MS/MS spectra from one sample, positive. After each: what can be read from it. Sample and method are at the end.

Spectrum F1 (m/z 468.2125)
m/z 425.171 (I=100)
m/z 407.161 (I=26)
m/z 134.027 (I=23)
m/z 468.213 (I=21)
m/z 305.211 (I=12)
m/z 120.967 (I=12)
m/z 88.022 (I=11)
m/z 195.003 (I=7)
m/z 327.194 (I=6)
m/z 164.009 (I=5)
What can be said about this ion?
Likely the lipid LPE 16:4 (C21H36NO7P, [M+Na]+). Another ion of the same compound would help confirm this. tR 8.7 min.
Peak formulas, by exact mass: m/z 468.213 precursor; m/z 425.171 C19H31NaO7P+ (loss of C2H5N); m/z 407.161 C19H29NaO6P+ (loss of C2H7NO); m/z 305.211 C19H29O3+; m/z 195.003 C3H9NaO6P+; m/z 164.009 C2H8NNaO4P+

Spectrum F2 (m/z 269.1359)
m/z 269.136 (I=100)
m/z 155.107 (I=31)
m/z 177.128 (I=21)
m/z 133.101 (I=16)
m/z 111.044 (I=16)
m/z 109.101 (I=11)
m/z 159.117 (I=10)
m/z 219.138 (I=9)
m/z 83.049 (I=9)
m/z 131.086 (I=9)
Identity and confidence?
Low-mass fragments fit 159.117 C12H15+, 155.107 C9H15O2+, 133.101 C10H13+, 131.086 C10H11+, 109.101 C8H13+, 83.049 C5H7O+. tR 8.7 min.

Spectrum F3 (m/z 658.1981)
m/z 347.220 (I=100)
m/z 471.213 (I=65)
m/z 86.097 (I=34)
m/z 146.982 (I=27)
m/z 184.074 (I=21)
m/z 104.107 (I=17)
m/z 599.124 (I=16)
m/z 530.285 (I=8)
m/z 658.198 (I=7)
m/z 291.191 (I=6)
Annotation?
Precursor loses C3H9N to 599.124. Low-mass fragments fit 104.107 C5H14NO+, 86.097 C5H12N+. tR 8.7 min.

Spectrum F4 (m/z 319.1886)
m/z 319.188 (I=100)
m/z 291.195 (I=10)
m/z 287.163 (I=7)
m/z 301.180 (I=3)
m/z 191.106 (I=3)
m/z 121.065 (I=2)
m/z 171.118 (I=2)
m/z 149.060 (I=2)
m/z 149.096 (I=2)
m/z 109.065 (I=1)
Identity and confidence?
Precursor loses CO to 291.195, CH4O to 287.163. Low-mass fragments fit 121.065 C8H9O+, 109.065 C7H9O+. tR 8.7 min.

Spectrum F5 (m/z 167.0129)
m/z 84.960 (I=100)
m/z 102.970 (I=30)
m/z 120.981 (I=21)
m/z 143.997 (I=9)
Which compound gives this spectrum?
Likely inorganic or metal-containing ion. tR 8.8 min.

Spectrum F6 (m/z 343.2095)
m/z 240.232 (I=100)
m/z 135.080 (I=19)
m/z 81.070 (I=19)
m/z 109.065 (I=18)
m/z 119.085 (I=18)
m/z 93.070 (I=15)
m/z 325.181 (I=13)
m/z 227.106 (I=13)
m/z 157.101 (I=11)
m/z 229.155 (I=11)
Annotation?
Low-mass fragments fit 157.101 C12H13+, 119.085 C9H11+, 109.065 C7H9O+, 93.070 C7H9+, 81.070 C6H9+. tR 8.8 min.

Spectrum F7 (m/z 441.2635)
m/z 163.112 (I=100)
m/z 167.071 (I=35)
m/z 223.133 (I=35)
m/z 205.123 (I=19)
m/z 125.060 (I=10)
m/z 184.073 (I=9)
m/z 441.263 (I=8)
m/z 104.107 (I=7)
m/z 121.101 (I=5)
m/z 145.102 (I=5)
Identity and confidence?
Ranked ion formulas (unconfirmed): C27H37O5+ (91% of fragment height). Assuming C27H37O5+: assigned ions: 223.133 C13H19O3+, 205.123 C13H17O2+, 167.071 C9H11O3+, 163.112 C11H15O+, 145.102 C11H13+, 125.060 C7H9O2+, 121.101 C9H13+. tR 8.8 min.

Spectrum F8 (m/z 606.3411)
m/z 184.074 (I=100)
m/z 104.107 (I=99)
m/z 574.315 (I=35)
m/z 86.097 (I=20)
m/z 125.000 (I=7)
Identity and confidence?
Best ion formula, uncertain: C29H53NO10P+. tR 8.9 min.
Peak formulas, by exact mass: m/z 574.315 C28H49NO9P+ (loss of CH4O); m/z 184.074 C5H15NO4P+; m/z 125.000 C2H6O4P+; m/z 104.107 C5H14NO+; m/z 86.097 C5H12N+

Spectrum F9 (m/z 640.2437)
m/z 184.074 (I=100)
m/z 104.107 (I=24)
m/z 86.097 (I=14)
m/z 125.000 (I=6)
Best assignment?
Low-mass fragments fit 104.107 C5H14NO+, 86.097 C5H12N+. tR 8.9 min.

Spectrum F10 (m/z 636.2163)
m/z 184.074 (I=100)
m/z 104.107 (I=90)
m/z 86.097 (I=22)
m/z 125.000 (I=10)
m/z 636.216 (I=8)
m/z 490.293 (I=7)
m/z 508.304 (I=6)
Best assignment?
Low-mass fragments fit 104.107 C5H14NO+, 86.097 C5H12N+. tR 8.9 min.

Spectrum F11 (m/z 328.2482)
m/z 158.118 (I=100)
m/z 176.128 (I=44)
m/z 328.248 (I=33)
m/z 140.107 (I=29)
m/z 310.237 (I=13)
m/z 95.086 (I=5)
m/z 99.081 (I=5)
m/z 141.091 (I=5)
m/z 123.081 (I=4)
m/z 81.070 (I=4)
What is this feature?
Likely CC(C)CC1NC(=O)CCCCCCCC(C)OC(=O)CC1O or a close isomer (C18H33NO4, [M+H]+). tR 8.9 min.
Chance of each structure for C18H33NO4 [M+H]+: CC(C)CC1NC(=O)CCCCCCCC(C)OC(=O)CC1O (32%); other (68%)
Peak formulas, by exact mass: m/z 328.248 precursor; m/z 310.237 C18H32NO3+ (loss of H2O); m/z 176.128 C8H18NO3+; m/z 158.118 C8H16NO2+; m/z 141.091 C8H13O2+; m/z 140.107 C8H14NO+; m/z 123.081 C8H11O+; m/z 99.081 C6H11O+; m/z 95.086 C7H11+; m/z 81.070 C6H9+

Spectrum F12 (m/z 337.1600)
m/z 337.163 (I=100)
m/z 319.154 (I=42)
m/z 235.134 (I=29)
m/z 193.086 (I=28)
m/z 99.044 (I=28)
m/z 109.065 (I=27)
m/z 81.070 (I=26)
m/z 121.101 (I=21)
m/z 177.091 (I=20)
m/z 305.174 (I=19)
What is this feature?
Low-mass fragments fit 121.101 C9H13+, 109.065 C7H9O+, 99.044 C5H7O2+, 81.070 C6H9+. tR 8.9 min.

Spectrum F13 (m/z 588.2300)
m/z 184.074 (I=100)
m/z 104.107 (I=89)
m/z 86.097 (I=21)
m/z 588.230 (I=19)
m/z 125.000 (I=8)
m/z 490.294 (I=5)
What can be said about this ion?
Ion C24H48BrNO8P+, likely [M+H]+ of C24H47BrNO8P; structure open. Likely class: Glycerophospholipids. tR 8.9 min.
Peak formulas, by exact mass: m/z 588.230 precursor; m/z 490.294 C24H45NO7P+ (loss of H3BrO); m/z 184.074 C5H15NO4P+; m/z 125.000 C2H6O4P+; m/z 104.107 C5H14NO+; m/z 86.097 C5H12N+

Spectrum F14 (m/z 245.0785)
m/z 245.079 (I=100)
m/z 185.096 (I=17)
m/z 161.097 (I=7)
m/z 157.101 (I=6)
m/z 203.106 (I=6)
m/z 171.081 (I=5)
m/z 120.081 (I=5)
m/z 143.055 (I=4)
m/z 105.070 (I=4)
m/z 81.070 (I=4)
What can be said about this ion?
Low-mass fragments fit 105.070 C8H9+, 81.070 C6H9+. tR 9.0 min.

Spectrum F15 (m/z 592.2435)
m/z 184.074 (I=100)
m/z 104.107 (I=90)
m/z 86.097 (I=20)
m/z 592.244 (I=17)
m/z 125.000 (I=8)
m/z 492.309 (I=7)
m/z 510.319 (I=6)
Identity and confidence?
Low-mass fragments fit 104.107 C5H14NO+, 86.097 C5H12N+. tR 9.0 min.

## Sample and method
Organism or sample type: Pseudo-nitzschia delicatissima
MS platform: Q-Exactive
Study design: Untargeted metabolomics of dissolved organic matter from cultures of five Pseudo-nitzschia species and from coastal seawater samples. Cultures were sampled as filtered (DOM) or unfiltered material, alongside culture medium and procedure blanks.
Material: culture dissolved organic matter
Extract: unfiltered
Data set: Pseudonitzschia Metabolomes
